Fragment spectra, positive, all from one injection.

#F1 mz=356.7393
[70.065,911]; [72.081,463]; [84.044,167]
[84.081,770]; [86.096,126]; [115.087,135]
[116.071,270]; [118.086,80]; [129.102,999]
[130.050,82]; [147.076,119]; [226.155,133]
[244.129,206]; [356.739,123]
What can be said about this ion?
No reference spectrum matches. No formula scored well. Low-mass fragments fit 147.076 C5H11N2O3+, 130.050 C5H8NO3+, 129.102 C6H13N2O+, 118.086 C5H12NO2+, 116.071 C5H10NO2+, 115.087 C5H11N2O+, 86.096 C5H12N+, 84.081 C5H10N+, 84.044 C4H6NO+, 72.081 C4H10N+, 70.065 C4H8N+. Retention 174 s.

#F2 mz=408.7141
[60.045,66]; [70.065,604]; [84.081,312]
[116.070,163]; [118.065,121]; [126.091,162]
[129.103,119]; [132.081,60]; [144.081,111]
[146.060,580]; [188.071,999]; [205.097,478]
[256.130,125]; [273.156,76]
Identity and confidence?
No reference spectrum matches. No formula scored well. Low-mass fragments fit 144.081 C10H10N+, 132.081 C9H10N+, 129.103 C6H13N2O+, 126.091 C7H12NO+, 118.065 C8H8N+, 116.070 C5H10NO2+, 84.081 C5H10N+, 70.065 C4H8N+, 60.045 C2H6NO+. Retention 174 s.

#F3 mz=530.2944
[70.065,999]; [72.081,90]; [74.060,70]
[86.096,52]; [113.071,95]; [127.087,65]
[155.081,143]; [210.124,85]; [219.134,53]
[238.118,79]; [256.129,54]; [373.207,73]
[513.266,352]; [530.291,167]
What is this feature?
Likely formula C22H39N7O8 ([M+H]+, ion C22H40N7O8+). (p = 0.71). Retention 179 s.
Fragment ions: 70.065: C4H8N+ | 72.081: C4H10N+ | 74.060: C3H8NO+ | 86.096: C5H12N+ | 113.071: C5H9N2O+ | 127.087: C6H11N2O+ | 155.081: C7H11N2O2+ | 210.124: C10H16N3O2+ | 219.134: C9H19N2O4+ | 238.118: C11H16N3O3+ | 256.129: C11H18N3O4+ | 373.207: C16H29N4O6+ (loss of C6H11N3O2) | 513.266: C22H37N6O8+ (loss of NH3) | 530.291: precursor

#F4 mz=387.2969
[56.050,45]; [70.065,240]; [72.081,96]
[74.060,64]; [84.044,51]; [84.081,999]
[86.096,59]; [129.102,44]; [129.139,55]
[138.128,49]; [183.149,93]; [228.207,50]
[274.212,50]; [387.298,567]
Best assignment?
Likely formula C19H38N4O4 ([M+H]+, ion C19H39N4O4+). Class: Carboxylic acids and derivatives. (p = 0.86). Retention 187 s.
Fragment ions: 56.050: C3H6N+ | 70.065: C4H8N+ | 72.081: C4H10N+ | 74.060: C3H8NO+ | 84.044: C4H6NO+ | 84.081: C5H10N+ | 86.096: C5H12N+ | 129.102: C6H13N2O+ | 129.139: C7H17N2+ | 138.128: C9H16N+ | 183.149: C10H19N2O+ | 228.207: C12H26N3O+ (loss of C7H13NO3) | 274.212: C13H28N3O3+ (loss of C6H11NO) | 387.298: precursor
Chance of each structure for C19H38N4O4 [M+H]+: 5% CCC(C)C(NC(=O)C(NC(=O)C(N)CCCCN(C)C)C(C)C)C(=O)O (in silico) | 5% CC(C)CC(NC(=O)C(NC(=O)C(N)CCCCN(C)C)C(C)C)C(=O)O (in silico) | 90% none of these

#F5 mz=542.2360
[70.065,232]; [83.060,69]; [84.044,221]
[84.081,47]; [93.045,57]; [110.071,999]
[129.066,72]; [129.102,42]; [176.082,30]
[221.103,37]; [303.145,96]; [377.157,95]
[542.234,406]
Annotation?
Likely formula C25H31N7O7 ([M+H]+, ion C25H32N7O7+). (p = 0.89). Retention 202 s.
Fragment ions: 70.065: C4H8N+ | 83.060: C4H7N2+ | 84.044: C4H6NO+ | 84.081: C5H10N+ | 93.045: C5H5N2+ | 110.071: C5H8N3+ | 129.066: C5H9N2O2+ | 129.102: C6H13N2O+ | 377.157: C16H21N6O5+ (loss of C9H11NO2) | 542.234: precursor
Chance of each structure for C25H31N7O7 [M+H]+: 22% NC(=O)CCC(NC(=O)C1CCC(=O)N1)C(=O)NC(Cc1cnc[nH]1)C(=O)NC(Cc1ccccc1)C(=O)O (in silico) | 78% none of these

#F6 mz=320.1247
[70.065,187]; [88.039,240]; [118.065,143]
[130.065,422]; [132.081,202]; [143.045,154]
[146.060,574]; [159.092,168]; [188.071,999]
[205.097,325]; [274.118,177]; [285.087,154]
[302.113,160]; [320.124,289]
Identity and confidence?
[M+H]+ of C15H17N3O5; a weak lead is aspartyltryptophan, NC(CC(=O)O)C(=O)NC(Cc1c[nH]c2ccccc12)C(=O)O or something close to it. (p = 0.53). Retention 206 s.
Fragment ions: 70.065: C4H8N+ | 88.039: C3H6NO2+ | 118.065: C8H8N+ | 130.065: C9H8N+ (loss of C6H10N2O5) | 132.081: C9H10N+ (loss of C6H8N2O5) | 143.045: C5H7N2O3+ (loss of C10H11NO2) | 146.060: C9H8NO+ (loss of C6H10N2O4) | 159.092: C10H11N2+ (loss of C5H7NO5) | 188.071: C11H10NO2+ (loss of C4H8N2O3) | 205.097: C11H13N2O2+ (loss of C4H5NO3) | 274.118: C14H16N3O3+ (loss of CH2O2) | 285.087: C15H13N2O4+ (loss of H2O + NH3) | 302.113: C15H16N3O4+ (loss of H2O) | 320.124: precursor
Chance of each structure for C15H17N3O5 [M+H]+: 53% aspartyltryptophan, NC(CC(=O)O)C(=O)NC(Cc1c[nH]c2ccccc12)C(=O)O | 4% NC(CC(=O)NC(Cc1c[nH]c2ccccc12)C(=O)O)C(=O)O | 43% none of these

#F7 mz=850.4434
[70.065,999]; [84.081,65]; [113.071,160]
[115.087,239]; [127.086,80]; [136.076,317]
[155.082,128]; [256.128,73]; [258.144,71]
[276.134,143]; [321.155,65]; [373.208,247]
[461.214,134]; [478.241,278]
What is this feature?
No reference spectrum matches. No formula scored well. Low-mass fragments fit 155.082 C7H11N2O2+, 136.076 C8H10NO+, 127.086 C6H11N2O+, 115.087 C5H11N2O+, 113.071 C5H9N2O+, 84.081 C5H10N+, 70.065 C4H8N+. Retention 212 s.

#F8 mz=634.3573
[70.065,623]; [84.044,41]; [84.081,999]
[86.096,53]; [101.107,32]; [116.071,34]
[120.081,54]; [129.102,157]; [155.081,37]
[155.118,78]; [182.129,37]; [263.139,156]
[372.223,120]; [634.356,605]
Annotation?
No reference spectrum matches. No formula scored well. Low-mass fragments fit 155.118 C8H15N2O+, 129.102 C6H13N2O+, 120.081 C8H10N+, 86.096 C5H12N+, 84.081 C5H10N+, 70.065 C4H8N+. Retention 215 s.

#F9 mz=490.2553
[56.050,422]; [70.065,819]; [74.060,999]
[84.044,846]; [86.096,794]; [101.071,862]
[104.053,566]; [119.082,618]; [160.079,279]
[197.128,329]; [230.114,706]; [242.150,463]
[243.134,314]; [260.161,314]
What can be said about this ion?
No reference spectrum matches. Tentative formulas, best first: C25H36N3O7+, score 0.23. Low-mass fragments fit 119.082 C4H11N2O2+, 101.071 C4H9N2O+, 86.096 C5H12N+, 84.044 C4H6NO+, 74.060 C3H8NO+, 70.065 C4H8N+, 56.050 C3H6N+. Retention 217 s.

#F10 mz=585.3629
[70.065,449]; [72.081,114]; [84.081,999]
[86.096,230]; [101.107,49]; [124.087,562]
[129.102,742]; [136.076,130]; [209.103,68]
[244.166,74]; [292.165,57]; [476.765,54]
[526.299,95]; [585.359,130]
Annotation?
Tentative composition C27H49N6O8+. This ion alone may not settle the call. (p = 0.53). Retention 218 s.
Fragment ions: 70.065: C4H8N+ | 72.081: C4H10N+ | 84.081: C5H10N+ | 86.096: C5H12N+ | 101.107: C5H13N2+ | 124.087: C6H10N3+ | 129.102: C6H13N2O+ | 136.076: C8H10NO+ | 209.103: C9H13N4O2+ | 244.166: C11H22N3O3+ | 292.165: C15H22N3O3+ | 585.359: precursor

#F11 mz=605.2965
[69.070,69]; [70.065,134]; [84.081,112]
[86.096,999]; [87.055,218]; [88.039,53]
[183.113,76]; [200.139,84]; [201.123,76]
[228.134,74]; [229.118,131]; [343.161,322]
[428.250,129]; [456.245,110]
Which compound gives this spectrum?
Tentative composition C25H45N6O9S+. (p = 0.53). Retention 239 s.
Fragment ions: 69.070: C5H9+ | 70.065: C4H8N+ | 84.081: C5H10N+ | 86.096: C5H12N+ | 87.055: C3H7N2O+ | 88.039: C3H6NO2+ | 183.113: C9H15N2O2+ | 200.139: C9H18N3O2+ | 201.123: C9H17N2O3+ | 228.134: C10H18N3O3+ | 229.118: C10H17N2O4+ | 343.161: C14H23N4O6+ | 428.250: C19H34N5O6+ (loss of C6H11NO3S)

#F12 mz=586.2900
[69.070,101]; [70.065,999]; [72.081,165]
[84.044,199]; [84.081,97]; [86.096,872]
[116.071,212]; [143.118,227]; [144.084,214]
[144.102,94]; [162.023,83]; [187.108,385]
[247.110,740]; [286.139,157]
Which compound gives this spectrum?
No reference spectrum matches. No formula scored well. Low-mass fragments fit 144.102 C7H14NO2+, 143.118 C7H15N2O+, 116.071 C5H10NO2+, 86.096 C5H12N+, 84.081 C5H10N+, 84.044 C4H6NO+, 72.081 C4H10N+, 70.065 C4H8N+, 69.070 C5H9+. Retention 250 s.

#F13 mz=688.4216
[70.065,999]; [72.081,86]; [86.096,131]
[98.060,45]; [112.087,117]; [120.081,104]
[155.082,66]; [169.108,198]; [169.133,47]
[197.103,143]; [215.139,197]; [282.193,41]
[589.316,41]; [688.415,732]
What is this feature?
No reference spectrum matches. No formula scored well. Low-mass fragments fit 169.108 C7H13N4O+, 120.081 C8H10N+, 112.087 C5H10N3+, 86.096 C5H12N+, 72.081 C4H10N+, 70.065 C4H8N+. Retention 258 s.

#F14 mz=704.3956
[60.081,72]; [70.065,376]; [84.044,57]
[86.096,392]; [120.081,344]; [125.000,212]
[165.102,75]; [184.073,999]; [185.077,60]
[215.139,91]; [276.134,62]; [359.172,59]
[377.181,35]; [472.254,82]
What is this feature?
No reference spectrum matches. No formula scored well. Low-mass fragments fit 165.102 C9H13N2O+, 120.081 C8H10N+, 86.096 C5H12N+, 84.044 C4H6NO+, 70.065 C4H8N+, 60.081 C3H10N+. Retention 263 s.

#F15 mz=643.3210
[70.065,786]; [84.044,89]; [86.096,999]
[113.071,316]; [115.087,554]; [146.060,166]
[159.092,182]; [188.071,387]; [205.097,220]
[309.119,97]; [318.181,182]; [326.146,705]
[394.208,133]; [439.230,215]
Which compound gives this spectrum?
Likely formula C30H42N8O8 ([M+H]+, ion C30H43N8O8+). Class: Polypeptides. (p = 0.89). Retention 270 s.
Fragment ions: 70.065: C4H8N+ | 84.044: C4H6NO+ | 86.096: C5H12N+ | 113.071: C5H9N2O+ | 115.087: C5H11N2O+ | 146.060: C9H8NO+ | 159.092: C10H11N2+ | 188.071: C11H10NO2+ | 205.097: C11H13N2O2+ | 309.119: C13H17N4O5+ | 318.181: C17H24N3O3+ | 326.146: C13H20N5O5+ | 394.208: C18H28N5O5+ | 439.230: C19H31N6O6+

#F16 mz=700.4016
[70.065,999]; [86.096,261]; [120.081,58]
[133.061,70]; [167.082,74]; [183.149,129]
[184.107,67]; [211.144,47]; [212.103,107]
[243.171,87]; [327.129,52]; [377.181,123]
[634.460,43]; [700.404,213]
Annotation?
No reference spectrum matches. Tentative formulas, best first: C34H58N3O12+, score 0.16. Low-mass fragments fit 167.082 C8H11N2O2+, 120.081 C8H10N+, 86.096 C5H12N+, 70.065 C4H8N+. Retention 283 s.

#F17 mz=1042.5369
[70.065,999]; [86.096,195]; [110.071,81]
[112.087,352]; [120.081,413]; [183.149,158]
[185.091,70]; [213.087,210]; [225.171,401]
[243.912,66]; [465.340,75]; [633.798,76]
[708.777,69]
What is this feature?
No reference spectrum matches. No formula scored well. Low-mass fragments fit 120.081 C8H10N+, 112.087 C5H10N3+, 110.071 C5H8N3+, 86.096 C5H12N+, 70.065 C4H8N+. Retention 284 s.

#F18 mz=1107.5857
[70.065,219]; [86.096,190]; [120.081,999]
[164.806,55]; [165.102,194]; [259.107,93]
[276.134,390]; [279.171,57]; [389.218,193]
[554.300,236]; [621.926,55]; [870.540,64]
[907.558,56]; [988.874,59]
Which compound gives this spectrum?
Likely formula C29H39N5O6 ([2M+H]+, ion C58H79N10O12+). Class: Polypeptides. This ion alone may not settle the call. (p = 0.90). Retention 286 s.
Fragment ions: 70.065: C4H8N+ | 86.096: C5H12N+ | 120.081: C8H10N+ | 165.102: C9H13N2O+ | 259.107: C14H15N2O3+ | 276.134: C14H18N3O3+ | 279.171: C15H23N2O3+

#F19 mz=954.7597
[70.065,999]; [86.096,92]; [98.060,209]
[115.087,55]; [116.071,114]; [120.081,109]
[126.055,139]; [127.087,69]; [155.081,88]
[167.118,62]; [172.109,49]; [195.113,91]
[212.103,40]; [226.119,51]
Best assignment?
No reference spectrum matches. No formula scored well. Low-mass fragments fit 167.118 C9H15N2O+, 127.087 C6H11N2O+, 126.055 C6H8NO2+, 120.081 C8H10N+, 116.071 C5H10NO2+, 115.087 C5H11N2O+, 98.060 C5H8NO+, 86.096 C5H12N+, 70.065 C4H8N+. Retention 288 s.

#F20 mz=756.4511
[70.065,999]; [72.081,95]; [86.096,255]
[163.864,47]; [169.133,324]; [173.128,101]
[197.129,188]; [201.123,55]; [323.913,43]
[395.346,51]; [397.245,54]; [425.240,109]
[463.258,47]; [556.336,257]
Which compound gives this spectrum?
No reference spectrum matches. No formula scored well. Low-mass fragments fit 86.096 C5H12N+, 72.081 C4H10N+, 70.065 C4H8N+. Retention 293 s.

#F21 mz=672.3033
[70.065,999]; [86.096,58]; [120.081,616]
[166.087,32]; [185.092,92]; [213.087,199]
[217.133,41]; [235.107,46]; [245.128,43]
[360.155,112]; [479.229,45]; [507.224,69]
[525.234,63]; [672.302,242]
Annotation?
Tentative composition C36H42N5O8+. (p = 0.87). Retention 295 s.
Fragment ions: 70.065: C4H8N+ | 86.096: C5H12N+ | 120.081: C8H10N+ | 185.092: C8H13N2O3+ | 213.087: C9H13N2O4+ | 217.133: C13H17N2O+ | 235.107: C12H15N2O3+ | 245.128: C14H17N2O2+ | 360.155: C18H22N3O5+ | 479.229: C26H31N4O5+ (loss of C10H11NO3) | 507.224: C27H31N4O6+ (loss of C9H11NO2) | 525.234: C27H33N4O7+ (loss of C9H9NO) | 672.302: precursor

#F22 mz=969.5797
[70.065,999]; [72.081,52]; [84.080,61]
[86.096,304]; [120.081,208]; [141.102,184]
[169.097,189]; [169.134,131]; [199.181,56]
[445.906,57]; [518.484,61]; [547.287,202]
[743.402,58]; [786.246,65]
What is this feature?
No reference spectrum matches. No formula scored well. Low-mass fragments fit 169.134 C9H17N2O+, 169.097 C8H13N2O2+, 141.102 C7H13N2O+, 120.081 C8H10N+, 86.096 C5H12N+, 84.080 C5H10N+, 72.081 C4H10N+, 70.065 C4H8N+. Retention 295 s.

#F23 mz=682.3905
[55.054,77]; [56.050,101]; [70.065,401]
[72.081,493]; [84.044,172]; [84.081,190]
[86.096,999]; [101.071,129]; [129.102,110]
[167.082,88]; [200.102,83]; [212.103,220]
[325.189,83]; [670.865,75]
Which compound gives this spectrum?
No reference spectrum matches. No formula scored well. Low-mass fragments fit 167.082 C8H11N2O2+, 129.102 C6H13N2O+, 101.071 C4H9N2O+, 86.096 C5H12N+, 84.081 C5H10N+, 84.044 C4H6NO+, 72.081 C4H10N+, 70.065 C4H8N+, 56.050 C3H6N+, 55.054 C4H7+. Retention 299 s.

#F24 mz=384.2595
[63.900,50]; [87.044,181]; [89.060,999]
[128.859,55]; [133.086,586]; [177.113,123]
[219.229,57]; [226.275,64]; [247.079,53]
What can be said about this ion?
Likely formula C17H34O8 ([M+NH4]+, ion C17H38NO8+). Class: Organooxygen compounds. (p = 0.89). Retention 300 s.
Fragment ions: 87.044: C4H7O2+ | 89.060: C4H9O2+ | 133.086: C6H13O3+ | 177.113: C8H17O4+
Chance of each structure for C17H34O8 [M+NH4]+: 20% C=C(C)OCCOCCOCCOCCOCCOCCOCCO | 15% CC1(C)OCCOCCOCCOCCOCCOCCOCCO1 (in silico) | 65% none of these

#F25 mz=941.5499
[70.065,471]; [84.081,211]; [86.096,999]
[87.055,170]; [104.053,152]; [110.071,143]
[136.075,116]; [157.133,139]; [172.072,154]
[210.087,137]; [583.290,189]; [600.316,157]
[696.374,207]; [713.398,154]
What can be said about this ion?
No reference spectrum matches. No formula scored well. Low-mass fragments fit 157.133 C8H17N2O+, 110.071 C5H8N3+, 87.055 C3H7N2O+, 86.096 C5H12N+, 84.081 C5H10N+, 70.065 C4H8N+. Retention 303 s.

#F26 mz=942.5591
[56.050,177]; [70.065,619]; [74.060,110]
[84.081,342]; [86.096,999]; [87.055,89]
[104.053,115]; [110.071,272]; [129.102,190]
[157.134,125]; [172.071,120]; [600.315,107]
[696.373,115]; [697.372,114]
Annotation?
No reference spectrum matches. No formula scored well. Low-mass fragments fit 172.071 C6H10N3O3+, 157.134 C8H17N2O+, 129.102 C6H13N2O+, 110.071 C5H8N3+, 87.055 C3H7N2O+, 86.096 C5H12N+, 84.081 C5H10N+, 74.060 C3H8NO+, 70.065 C4H8N+, 56.050 C3H6N+. Retention 303 s.

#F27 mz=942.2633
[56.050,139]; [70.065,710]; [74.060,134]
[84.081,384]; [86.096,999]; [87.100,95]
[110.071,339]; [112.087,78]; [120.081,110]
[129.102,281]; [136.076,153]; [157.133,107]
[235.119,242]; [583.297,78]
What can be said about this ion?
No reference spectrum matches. No formula scored well. Low-mass fragments fit 157.133 C8H17N2O+, 136.076 C8H10NO+, 120.081 C8H10N+, 112.087 C5H10N3+, 110.071 C5H8N3+, 86.096 C5H12N+, 84.081 C5H10N+, 74.060 C3H8NO+, 70.065 C4H8N+, 56.050 C3H6N+. Retention 304 s.

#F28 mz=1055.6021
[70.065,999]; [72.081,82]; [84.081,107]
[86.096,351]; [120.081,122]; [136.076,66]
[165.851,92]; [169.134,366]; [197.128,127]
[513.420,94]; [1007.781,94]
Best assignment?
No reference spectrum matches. No formula scored well. Low-mass fragments fit 169.134 C9H17N2O+, 136.076 C8H10NO+, 120.081 C8H10N+, 86.096 C5H12N+, 84.081 C5H10N+, 72.081 C4H10N+, 70.065 C4H8N+. Retention 307 s.

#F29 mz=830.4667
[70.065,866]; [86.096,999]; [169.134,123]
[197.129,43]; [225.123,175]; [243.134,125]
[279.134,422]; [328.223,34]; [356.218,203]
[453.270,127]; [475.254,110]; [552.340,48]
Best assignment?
Likely formula C41H63N7O11 ([M+H]+, ion C41H64N7O11+). (p = 0.82). Retention 310 s.
Fragment ions: 70.065: C4H8N+ | 86.096: C5H12N+ | 169.134: C9H17N2O+ | 197.129: C10H17N2O2+ | 225.123: C11H17N2O3+ | 243.134: C11H19N2O4+ | 279.134: C14H19N2O4+

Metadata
Source: Homo sapiens
Mass spectrometer: Q Exactive
This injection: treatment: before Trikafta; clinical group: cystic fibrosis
Dataset: Metabolome Dynamics after Trikafta Administration in Cystic Fibrosis
Tags: Cystic fibrosis, TRIKAFTA
Repository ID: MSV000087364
